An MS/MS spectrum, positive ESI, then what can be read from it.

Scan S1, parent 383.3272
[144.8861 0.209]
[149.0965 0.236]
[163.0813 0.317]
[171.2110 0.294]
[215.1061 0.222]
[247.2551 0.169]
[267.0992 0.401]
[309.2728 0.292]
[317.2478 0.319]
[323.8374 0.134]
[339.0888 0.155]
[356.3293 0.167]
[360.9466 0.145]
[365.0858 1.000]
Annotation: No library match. Formula: undetermined. Low-mass fragments fit 171.2110 C12H27+, 149.0965 C10H13O+. tR 0.2 min.

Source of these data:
Source: Papio anubis
Mass spectrometer: LTQ Orbitrap Velos (Thermo Scientific)
This injection: material: fetal cardiac tissue
Study: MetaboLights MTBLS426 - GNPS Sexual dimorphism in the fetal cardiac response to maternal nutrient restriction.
Keywords: Papio anubis
